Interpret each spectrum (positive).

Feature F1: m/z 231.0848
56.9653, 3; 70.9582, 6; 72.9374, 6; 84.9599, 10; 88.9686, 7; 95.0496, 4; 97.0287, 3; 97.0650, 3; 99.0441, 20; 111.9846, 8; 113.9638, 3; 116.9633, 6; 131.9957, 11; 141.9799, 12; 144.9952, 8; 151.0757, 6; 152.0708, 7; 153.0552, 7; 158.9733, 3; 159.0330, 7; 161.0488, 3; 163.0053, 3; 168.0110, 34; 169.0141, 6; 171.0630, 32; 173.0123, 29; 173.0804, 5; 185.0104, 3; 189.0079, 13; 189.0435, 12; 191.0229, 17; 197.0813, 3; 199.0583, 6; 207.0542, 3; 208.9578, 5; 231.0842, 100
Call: Ion formula C8H16NaO6+; adduct and structure open. This scan alone may not settle the call. Retention 0.5 min.

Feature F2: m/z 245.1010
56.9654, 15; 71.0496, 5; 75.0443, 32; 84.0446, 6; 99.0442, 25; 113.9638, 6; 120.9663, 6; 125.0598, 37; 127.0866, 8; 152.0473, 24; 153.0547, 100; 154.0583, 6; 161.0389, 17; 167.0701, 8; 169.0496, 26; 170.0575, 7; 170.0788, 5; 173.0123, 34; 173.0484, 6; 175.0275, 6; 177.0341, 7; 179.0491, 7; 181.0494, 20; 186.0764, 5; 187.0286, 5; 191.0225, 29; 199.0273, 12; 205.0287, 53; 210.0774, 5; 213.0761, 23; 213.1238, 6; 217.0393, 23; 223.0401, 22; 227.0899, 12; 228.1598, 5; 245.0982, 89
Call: Losses from the precursor: H2O to 227.0899, CH4O to 213.0761, C6H10O4 to 99.0442. Fragments with one fitting formula: 153.0547 C8H9O3+, 125.0598 C7H9O2+, 99.0442 C5H7O2+, 84.0446 C4H6NO+, 75.0443 C3H7O2+, 71.0496 C4H7O+. Formula: undetermined. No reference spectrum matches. Retention 0.5 min.

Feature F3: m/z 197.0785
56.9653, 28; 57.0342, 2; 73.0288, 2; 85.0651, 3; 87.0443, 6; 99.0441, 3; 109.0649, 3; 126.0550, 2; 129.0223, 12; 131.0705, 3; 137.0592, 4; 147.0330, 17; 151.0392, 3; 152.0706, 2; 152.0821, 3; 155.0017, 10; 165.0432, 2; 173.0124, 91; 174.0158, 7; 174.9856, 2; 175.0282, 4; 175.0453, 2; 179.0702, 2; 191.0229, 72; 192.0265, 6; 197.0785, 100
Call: Ion formula probably C8H14NaO4+. This scan alone may not settle the call. Some main peaks are unassigned, so the spectrum may be mixed. Retention 0.5 min.

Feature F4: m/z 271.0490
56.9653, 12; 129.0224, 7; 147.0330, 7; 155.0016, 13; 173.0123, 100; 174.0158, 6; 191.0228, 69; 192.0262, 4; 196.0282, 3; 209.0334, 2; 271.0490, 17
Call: Reads as metal adduct ion. (p = 0.67). Retention 0.5 min.

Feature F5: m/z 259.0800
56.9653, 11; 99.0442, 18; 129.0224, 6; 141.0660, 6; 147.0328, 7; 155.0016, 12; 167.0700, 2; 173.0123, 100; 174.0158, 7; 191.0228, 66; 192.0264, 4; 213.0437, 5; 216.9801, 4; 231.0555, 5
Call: Fragments with one fitting formula: 141.0660 C6H9N2O2+, 99.0442 C5H7O2+. Formula: undetermined. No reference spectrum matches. Retention 0.5 min.

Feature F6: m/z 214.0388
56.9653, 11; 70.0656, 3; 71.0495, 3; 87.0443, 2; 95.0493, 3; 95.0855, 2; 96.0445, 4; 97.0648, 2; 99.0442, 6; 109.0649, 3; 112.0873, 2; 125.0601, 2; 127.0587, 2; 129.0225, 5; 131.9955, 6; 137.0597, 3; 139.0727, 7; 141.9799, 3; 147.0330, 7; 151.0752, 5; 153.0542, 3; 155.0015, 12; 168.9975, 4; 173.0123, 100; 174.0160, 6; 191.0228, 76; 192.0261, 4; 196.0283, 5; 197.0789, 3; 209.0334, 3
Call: Reads as metal adduct ion. (p = 0.65). Retention 0.5 min.

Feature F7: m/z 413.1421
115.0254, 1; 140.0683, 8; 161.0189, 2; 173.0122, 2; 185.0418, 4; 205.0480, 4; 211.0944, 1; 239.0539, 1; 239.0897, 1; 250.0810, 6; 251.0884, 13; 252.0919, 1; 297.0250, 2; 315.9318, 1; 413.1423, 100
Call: Likely formula C17H26O10 ([M+Na]+, ion C17H26NaO10+). (p = 0.82). Retention 0.5 min.
Fragment ions: 185.0418 C6H10NaO5+; 205.0480 C9H10NaO4+; 211.0944 C9H16NaO4+; 239.0897 C10H16NaO5+ (loss of C7H10O5); 250.0810 C11H15NaO5+•; 251.0884 C11H16NaO5+ (loss of C6H10O5); 413.1423 C17H26NaO10+ (precursor)
Structure candidates for C17H26O10 [M+Na]+, most likely first: 25% COc1cc(CC(O)CO)cc(OC)c1OC1OC(CO)C(O)C(O)C1O; 75% other

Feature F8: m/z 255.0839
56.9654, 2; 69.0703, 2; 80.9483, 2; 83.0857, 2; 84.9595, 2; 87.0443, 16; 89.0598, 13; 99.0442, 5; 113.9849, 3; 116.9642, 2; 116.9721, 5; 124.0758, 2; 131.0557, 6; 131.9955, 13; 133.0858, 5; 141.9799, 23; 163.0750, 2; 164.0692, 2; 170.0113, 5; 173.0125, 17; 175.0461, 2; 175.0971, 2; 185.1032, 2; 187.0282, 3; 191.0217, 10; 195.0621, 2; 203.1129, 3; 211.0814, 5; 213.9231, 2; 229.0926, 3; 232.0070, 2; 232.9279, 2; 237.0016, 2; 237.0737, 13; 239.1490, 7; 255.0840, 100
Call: Likely formula C10H16O6 ([M+Na]+, ion C10H16NaO6+). Retention 0.5 min.

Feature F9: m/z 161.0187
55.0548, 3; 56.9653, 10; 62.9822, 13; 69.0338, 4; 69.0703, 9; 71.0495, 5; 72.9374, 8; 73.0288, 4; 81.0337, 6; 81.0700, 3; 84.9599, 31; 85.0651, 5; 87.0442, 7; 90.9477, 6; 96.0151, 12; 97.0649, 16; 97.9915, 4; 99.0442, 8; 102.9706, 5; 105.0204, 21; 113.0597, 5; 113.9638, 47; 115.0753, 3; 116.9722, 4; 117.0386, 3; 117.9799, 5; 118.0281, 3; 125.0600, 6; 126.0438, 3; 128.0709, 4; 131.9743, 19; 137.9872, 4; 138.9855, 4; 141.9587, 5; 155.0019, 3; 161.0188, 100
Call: Formula: undetermined. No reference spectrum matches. Retention 0.5 min.

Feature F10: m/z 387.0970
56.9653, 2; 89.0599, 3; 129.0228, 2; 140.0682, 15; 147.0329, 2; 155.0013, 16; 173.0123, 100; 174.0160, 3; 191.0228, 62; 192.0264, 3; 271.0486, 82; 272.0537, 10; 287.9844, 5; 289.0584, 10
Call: Reads as metal adduct ion. (p = 0.70). Retention 0.5 min.

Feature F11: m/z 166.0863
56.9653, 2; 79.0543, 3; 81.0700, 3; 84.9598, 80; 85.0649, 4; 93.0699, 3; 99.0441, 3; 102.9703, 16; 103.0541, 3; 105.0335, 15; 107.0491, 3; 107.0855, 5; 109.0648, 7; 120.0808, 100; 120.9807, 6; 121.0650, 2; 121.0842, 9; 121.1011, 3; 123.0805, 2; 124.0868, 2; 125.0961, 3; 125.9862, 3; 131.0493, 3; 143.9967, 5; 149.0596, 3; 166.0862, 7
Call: Likely Phenylalanine, NC(Cc1ccccc1)C(=O)O (C9H11NO2, [M+H]+). (p = 0.81). Retention 0.5 min.
Fragment ions: 105.0335 C7H5O+ (loss of C2H7NO); 107.0855 C8H11+ (loss of CHNO2); 109.0648 C7H9O+ (loss of C2H3NO); 120.0808 C8H10N+ phenylalanine immonium; 166.0862 C9H12NO2+ (precursor)
Structure candidates for C9H11NO2 [M+H]+, most likely first: 81% Phenylalanine, NC(Cc1ccccc1)C(=O)O; 19% other

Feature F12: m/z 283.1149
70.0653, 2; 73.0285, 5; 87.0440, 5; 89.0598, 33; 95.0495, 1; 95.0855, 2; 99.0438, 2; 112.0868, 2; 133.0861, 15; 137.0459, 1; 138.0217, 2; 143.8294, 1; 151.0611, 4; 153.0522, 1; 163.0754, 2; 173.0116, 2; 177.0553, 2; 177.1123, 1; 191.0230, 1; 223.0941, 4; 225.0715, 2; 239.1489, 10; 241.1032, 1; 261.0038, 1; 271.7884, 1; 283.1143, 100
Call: Ion formula probably C12H20NaO6+. (p = 0.52). Retention 0.5 min.
Fragment ions: 73.0285 C3H5O2+; 87.0440 C4H7O2+ (loss of C8H13NaO4); 89.0598 C4H9O2+ (loss of C8H11NaO4); 95.0855 C7H11+ (loss of C5H9NaO6); 99.0438 C5H7O2+ (loss of C7H13NaO4); 133.0861 C6H13O3+ (loss of C6H7NaO3); 151.0611 C5H11O5+ (loss of C7H9NaO); 163.0754 C10H11O2+ (loss of C2H9NaO4); 177.0553 C10H9O3+ (loss of C2H11NaO3); 177.1123 C8H17O4+ (loss of C4H3NaO2); 223.0941 C10H16NaO4+ (loss of C2H4O2); 283.1143 C12H20NaO6+ (precursor)

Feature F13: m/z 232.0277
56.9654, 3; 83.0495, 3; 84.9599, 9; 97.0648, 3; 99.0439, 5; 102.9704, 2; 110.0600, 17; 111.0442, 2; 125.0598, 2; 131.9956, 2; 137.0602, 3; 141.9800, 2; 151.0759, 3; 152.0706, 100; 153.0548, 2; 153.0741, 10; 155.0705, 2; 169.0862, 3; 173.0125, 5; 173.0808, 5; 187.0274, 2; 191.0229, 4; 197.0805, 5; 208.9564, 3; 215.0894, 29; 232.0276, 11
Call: Likely Paracetamol sulfate, CC(=O)Nc1ccc(OS(=O)(=O)O)cc1 (C8H9NO5S, [M+H]+). This scan alone may not settle the call. (p = 0.74). Retention 0.5 min.
Fragment ions: 99.0439 C5H7O2+ (loss of C3H3NO3S); 110.0600 C6H8NO+ (loss of C2H2O4S); 152.0706 C8H10NO2+ from *Oc1ccc(NC(C)=O)cc1; 232.0276 C8H10NO5S+ (precursor)
Structure candidates for C8H9NO5S [M+H]+, most likely first: 74% Paracetamol sulfate, CC(=O)Nc1ccc(OS(=O)(=O)O)cc1; 26% other

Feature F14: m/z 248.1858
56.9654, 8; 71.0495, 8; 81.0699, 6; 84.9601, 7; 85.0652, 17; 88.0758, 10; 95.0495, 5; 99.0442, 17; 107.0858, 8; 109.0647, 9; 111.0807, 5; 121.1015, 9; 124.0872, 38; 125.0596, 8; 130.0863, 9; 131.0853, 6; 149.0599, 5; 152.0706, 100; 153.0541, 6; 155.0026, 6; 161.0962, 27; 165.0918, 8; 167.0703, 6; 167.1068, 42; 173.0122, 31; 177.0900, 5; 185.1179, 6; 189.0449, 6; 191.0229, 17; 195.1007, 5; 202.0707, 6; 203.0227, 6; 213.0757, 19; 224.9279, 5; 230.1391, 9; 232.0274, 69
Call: Ion formula C12H26NO4+; adduct and structure open. This scan alone may not settle the call. Some main peaks are unassigned, so the spectrum may be mixed. Retention 0.5 min.

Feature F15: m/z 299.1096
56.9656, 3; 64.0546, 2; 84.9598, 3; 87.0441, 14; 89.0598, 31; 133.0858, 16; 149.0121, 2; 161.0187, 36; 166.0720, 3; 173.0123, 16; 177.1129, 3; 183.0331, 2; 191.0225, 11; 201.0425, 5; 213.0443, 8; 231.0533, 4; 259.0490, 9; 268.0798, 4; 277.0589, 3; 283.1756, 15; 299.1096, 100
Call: Reads as calcium adduct ion (CaC12H23N2O2S+). (p = 0.50). Retention 0.5 min.

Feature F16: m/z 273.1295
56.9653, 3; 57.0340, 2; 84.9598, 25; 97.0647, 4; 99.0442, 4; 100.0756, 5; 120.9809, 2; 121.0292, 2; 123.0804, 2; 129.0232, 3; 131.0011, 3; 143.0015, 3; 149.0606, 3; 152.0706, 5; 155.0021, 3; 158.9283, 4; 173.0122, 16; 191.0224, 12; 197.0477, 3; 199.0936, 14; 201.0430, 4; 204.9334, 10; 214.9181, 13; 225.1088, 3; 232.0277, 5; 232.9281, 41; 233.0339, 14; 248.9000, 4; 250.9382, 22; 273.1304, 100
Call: Ion formula probably C11H22NaO6+. This scan alone may not settle the call. Some main peaks are unassigned, so the spectrum may be mixed. Retention 0.6 min.

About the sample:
Organism or sample type: Homo sapiens
Instrument: Q Exactive
Study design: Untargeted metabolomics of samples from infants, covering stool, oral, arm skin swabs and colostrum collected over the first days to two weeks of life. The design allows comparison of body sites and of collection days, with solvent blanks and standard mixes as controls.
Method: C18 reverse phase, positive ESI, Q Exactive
Extract: ethanol-water (9:1)
Time: day 6
Material: oral cavity swab
